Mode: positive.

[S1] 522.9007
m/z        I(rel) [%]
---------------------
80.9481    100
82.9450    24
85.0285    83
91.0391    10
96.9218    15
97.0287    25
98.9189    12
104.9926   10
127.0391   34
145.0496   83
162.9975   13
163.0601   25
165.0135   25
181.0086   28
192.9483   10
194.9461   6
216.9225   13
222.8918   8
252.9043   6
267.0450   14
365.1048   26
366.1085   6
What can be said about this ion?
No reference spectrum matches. No confident formula. Small ions: 91.0391 C3H7O3+, 85.0285 C4H5O2+. Eluted at 0.3 min.

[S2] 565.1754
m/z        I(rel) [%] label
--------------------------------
73.9041    4
267.0834   17         C11H16NaO6+
429.1363   100        C17H26NaO11+ (loss of C4H8O5)
430.1400   18
450.1987   5
Best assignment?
Best ion formula, uncertain: C21H34NaO16+. Another ion of the same compound would help confirm this. Eluted at 0.4 min.

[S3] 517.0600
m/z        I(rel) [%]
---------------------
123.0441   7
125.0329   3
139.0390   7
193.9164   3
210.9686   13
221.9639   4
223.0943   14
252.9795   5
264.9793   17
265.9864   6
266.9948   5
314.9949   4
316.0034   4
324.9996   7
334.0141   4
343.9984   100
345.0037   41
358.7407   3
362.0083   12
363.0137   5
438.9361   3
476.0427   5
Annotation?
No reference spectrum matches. Ranked ion formulas (unconfirmed): C21H18NaO14+ 0.19. Eluted at 1.5 min.

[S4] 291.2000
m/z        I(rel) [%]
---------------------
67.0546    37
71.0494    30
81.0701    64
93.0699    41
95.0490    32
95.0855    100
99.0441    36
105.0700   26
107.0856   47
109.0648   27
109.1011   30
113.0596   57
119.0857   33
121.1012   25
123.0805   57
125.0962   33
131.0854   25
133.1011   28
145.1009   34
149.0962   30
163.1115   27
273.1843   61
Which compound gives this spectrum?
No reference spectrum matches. No confident formula. Small ions: 81.0701 C6H9+, 67.0546 C5H7+. Eluted at 3.1 min.

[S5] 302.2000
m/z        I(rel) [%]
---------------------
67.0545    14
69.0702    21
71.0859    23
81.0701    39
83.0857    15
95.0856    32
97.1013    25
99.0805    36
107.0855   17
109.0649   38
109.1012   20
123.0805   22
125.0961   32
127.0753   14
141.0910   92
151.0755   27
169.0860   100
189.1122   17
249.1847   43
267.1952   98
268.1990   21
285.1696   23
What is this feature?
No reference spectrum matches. No confident formula. Small ions: 109.1012 C8H13+, 107.0855 C8H11+, 97.1013 C7H13+, 95.0856 C7H11+, 83.0857 C6H11+, 81.0701 C6H9+, 71.0859 C5H11+, 69.0702 C5H9+, 67.0545 C5H7+. Eluted at 3.5 min.

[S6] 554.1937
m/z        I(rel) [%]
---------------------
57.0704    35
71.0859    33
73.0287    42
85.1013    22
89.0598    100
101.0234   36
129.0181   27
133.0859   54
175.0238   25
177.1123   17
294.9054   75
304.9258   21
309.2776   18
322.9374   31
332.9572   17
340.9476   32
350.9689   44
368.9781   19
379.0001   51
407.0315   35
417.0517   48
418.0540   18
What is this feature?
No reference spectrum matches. No confident formula. Small ions: 101.0234 C4H5O3+, 89.0598 C4H9O2+, 85.1013 C6H13+, 73.0287 C3H5O2+, 71.0859 C5H11+, 57.0704 C4H9+. Eluted at 5.1 min.

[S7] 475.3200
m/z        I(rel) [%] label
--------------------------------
57.0703    17         C4H9+
69.0702    6          C5H9+
71.0859    6          C5H11+
81.0700    21         C6H9+
83.0857    6          C6H11+
85.1012    5          C6H13+
89.0599    5
93.0701    5          C7H9+
95.0853    15         C7H11+
97.1011    6          C7H13+
107.0856   5          C8H11+
109.0645   4          C7H9O+
109.1014   7          C8H13+
121.1012   6          C9H13+
123.1170   4          C9H15+
133.0859   4
135.1171   6          C10H15+
251.0469   8
307.1095   5
309.2779   31
363.1711   5
475.3167   100        C30H44NaO3+ precursor
Identity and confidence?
Best ion formula, uncertain: C30H44NaO3+. Another ion of the same compound would help confirm this. Eluted at 5.4 min.

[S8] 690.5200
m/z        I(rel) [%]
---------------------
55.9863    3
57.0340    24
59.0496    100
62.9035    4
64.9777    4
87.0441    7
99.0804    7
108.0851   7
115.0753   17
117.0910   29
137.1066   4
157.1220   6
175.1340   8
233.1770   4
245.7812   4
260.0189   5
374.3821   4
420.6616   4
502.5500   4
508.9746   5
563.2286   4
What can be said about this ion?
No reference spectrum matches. No confident formula. Small ions: 87.0441 C4H7O2+, 59.0496 C3H7O+, 57.0340 C3H5O+. Eluted at 7.6 min.

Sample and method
Organism: Homo sapiens
Mass spectrometer: Q Exactive
Method: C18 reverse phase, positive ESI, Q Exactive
Time: day 5
Extract: ethanol-water (9:1)
Material: oral cavity swab
Repository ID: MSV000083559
